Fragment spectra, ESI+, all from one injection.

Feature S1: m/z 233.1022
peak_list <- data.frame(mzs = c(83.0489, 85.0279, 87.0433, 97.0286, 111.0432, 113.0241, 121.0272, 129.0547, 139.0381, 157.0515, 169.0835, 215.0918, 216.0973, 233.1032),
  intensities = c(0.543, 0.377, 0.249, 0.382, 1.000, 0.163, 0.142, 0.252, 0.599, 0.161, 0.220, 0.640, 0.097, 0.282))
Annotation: Likely formula C10H16O6 ([M+H]+, ion C10H17O6+). Confidence 0.87. Retention 21 s.
Fragment ions: 83.0489 = C5H7O+ | 85.0279 = C4H5O2+ | 87.0433 = C4H7O2+ | 97.0286 = C5H5O2+ | 111.0432 = C6H7O2+ | 121.0272 = C7H5O2+ | 129.0547 = C6H9O3+ | 139.0381 = C7H7O3+ loss of C3H10O3 | 215.0918 = C10H15O5+ loss of H2O | 233.1032 = precursor
Chance of each structure for C10H16O6 [M+H]+: 0.07 CC(O)C1OC(=O)C(O)C2OC(C)(C)OC12 | 0.04 CC1(C)OC2CC(O)(C(=O)O)CC(O)C2O1 (in silico) | 0.89 not listed

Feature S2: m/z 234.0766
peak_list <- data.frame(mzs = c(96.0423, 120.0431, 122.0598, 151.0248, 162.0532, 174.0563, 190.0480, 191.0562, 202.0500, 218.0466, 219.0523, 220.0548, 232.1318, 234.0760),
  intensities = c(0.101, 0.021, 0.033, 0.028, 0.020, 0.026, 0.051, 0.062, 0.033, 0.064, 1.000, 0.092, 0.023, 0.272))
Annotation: Ion formula probably C12H12NO4+. Confidence 0.67. Retention 33 s.
Fragment ions: 219.0523 = C11H9NO4+• | 234.0760 = precursor
Chance of each structure for C12H11NO4 [M+H]+: 0.23 Casimiroin, COc1cc(=O)n(C)c2c3c(ccc12)OCO3 | 0.77 not listed

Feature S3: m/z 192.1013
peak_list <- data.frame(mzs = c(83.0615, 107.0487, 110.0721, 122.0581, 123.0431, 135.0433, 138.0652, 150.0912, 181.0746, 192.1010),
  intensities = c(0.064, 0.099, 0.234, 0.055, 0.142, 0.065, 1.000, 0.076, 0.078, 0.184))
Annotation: Composition C11H14NO2+; not identified further. A better scan would help confirm this. Some main peaks are unassigned, so the spectrum may be mixed. Retention 158 s.

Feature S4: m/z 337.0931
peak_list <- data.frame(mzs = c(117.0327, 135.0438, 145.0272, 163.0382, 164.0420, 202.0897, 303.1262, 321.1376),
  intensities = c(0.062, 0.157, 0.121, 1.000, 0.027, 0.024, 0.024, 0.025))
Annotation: Likely formula C16H16O8 ([M+H]+, ion C16H17O8+). Confidence 0.81. Retention 198 s.
Fragment ions: 117.0327 = C8H5O+ | 135.0438 = C8H7O2+ | 145.0272 = C9H5O2+ | 163.0382 = C9H7O3+
Chance of each structure for C16H16O8 [M+H]+: 0.14 Dactylifric acid, O=C(C=Cc1ccc(O)c(O)c1)OC1C=C(C(=O)O)CC(O)C1O | 0.09 3-Caffeoylquinic acid lactone, O=C(C=Cc1ccc(O)c(O)c1)OC1CC2(O)CC(OC2=O)C1O | 0.07 4-o-caffeoylshikimic acid, O=C(C=Cc1ccc(O)c(O)c1)OC1C(O)C=C(C(=O)O)CC1O | 0.05 O=C(C=Cc1ccc(O)c(O)c1)OC12CC(O)C(O)C(C1)OC2=O | 0.65 not listed

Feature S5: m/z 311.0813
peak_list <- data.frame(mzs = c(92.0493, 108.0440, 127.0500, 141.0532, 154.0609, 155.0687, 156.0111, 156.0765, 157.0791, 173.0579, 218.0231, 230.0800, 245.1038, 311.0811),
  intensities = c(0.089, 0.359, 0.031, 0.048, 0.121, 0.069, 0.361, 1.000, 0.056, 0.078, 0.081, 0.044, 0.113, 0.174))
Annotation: [M+H]+ of C12H14N4O4S, probably Sulfadimethoxine, COc1cc(NS(=O)(=O)c2ccc(N)cc2)nc(OC)n1. Class: Benzene and substituted derivatives. Confidence 0.79. Retention 260 s.
Fragment ions: 92.0493 = C6H6N+ (*c1ccc(N)cc1) | 108.0440 = C6H6NO+ | 154.0609 = C6H8N3O2+ (*Nc1cc(OC)nc(OC)n1) | 156.0111 = C6H6NO2S+ (*S(=O)(=O)c1ccc(N)cc1) | 156.0765 = C6H10N3O2+ (*Nc1cc(OC)nc(OC)n1) | 218.0231 = C6H8N3O4S+ (*S(=O)(=O)Nc1cc(OC)nc(OC)n1) | 245.1038 = C12H13N4O2+ loss of H2O2S | 311.0811 = precursor
Chance of each structure for C12H14N4O4S [M+H]+: 0.79 Sulfadimethoxine, COc1cc(NS(=O)(=O)c2ccc(N)cc2)nc(OC)n1 | 0.09 sulphamoprine, COc1cc(OC)nc(NS(=O)(=O)c2ccc(N)cc2)n1 | 0.05 Sulfadoxine, COc1ncnc(NS(=O)(=O)c2ccc(N)cc2)c1OC | 0.07 not listed

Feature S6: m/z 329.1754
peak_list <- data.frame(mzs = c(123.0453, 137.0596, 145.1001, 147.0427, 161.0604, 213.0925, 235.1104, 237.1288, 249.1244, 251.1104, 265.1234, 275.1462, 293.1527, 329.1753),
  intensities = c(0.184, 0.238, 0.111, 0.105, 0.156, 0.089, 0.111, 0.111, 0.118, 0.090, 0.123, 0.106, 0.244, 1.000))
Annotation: Ion formula probably C20H25O4+. A better scan would help confirm this. Retention 286 s.

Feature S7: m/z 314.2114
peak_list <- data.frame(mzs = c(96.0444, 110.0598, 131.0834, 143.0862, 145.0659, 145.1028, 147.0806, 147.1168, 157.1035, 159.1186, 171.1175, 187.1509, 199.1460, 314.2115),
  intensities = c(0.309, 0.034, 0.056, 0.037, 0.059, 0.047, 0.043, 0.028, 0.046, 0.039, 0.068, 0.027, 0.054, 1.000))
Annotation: Tentative formulas, best first: C20H28NO2+, score 0.31. By mass alone: 147.1168 C11H15+, 110.0598 C6H8NO+, 96.0444 C5H6NO+. Retention 296 s.

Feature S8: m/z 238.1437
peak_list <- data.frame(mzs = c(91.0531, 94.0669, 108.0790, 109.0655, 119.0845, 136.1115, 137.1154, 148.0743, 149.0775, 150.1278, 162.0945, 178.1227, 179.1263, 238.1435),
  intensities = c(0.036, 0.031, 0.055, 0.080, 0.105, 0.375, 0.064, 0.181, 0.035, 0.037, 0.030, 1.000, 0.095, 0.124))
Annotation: Likely formula C13H19NO3 ([M+H]+, ion C13H20NO3+). A better scan would help confirm this. Confidence 0.82. Retention 329 s.
Fragment ions: 109.0655 = C7H9O+ | 119.0845 = C9H11+ | 136.1115 = C9H14N+ | 148.0743 = C9H10NO+ loss of C4H10O2 | 178.1227 = C11H16NO+ loss of C2H4O2 | 238.1435 = precursor

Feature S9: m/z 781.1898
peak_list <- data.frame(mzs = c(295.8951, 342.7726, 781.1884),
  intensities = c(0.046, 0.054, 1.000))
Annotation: Reads as siloxane background ion. A better scan would help confirm this. Confidence 0.93. Retention 628 s.

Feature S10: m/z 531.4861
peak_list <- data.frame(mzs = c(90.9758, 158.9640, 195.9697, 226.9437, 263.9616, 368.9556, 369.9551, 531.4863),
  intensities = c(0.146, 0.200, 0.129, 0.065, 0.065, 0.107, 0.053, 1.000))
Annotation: Composition C32H64N2NaO2+; not identified further. This ion alone may not settle the call. Retention 671 s.

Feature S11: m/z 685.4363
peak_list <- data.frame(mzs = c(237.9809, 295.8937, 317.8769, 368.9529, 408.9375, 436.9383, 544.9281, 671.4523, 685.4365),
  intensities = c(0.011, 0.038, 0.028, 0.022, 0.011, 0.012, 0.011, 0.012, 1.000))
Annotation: Composition C42H63NaO4P+; not identified further. This ion alone may not settle the call. Retention 707 s.

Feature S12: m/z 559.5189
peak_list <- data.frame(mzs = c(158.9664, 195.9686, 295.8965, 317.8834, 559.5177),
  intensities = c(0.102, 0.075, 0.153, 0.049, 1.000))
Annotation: Reads as inorganic or metal-containing ion. Confidence 0.80. Retention 715 s.

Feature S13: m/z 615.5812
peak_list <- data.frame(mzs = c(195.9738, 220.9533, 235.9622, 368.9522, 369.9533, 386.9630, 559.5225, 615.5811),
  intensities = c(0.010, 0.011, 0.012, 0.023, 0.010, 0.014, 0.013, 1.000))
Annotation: Reads as inorganic or metal-containing ion. Confidence 0.65. Retention 717 s.

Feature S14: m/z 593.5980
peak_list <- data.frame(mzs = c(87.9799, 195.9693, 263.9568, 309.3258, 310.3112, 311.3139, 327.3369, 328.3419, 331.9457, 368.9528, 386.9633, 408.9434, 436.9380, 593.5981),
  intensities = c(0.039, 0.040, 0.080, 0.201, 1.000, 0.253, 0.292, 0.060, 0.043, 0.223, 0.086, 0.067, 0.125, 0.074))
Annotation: Composition C38H77N2O2+; not identified further. A better scan would help confirm this. Retention 718 s.

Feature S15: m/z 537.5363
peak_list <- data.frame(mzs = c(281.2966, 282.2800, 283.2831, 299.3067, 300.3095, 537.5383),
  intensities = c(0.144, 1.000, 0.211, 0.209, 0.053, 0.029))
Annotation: Composition C34H69N2O2+; not identified further. A better scan would help confirm this. Retention 720 s.

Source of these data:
Source given for the study: food metagenome
Mass spectrometer: maXis
Study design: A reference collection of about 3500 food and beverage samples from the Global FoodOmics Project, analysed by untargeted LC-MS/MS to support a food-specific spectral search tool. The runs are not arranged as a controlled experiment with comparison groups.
Material: food and beverage
Method: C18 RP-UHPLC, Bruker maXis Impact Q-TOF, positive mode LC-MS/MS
Extract: ethanol
Project: Global Foodomics dataset 3500
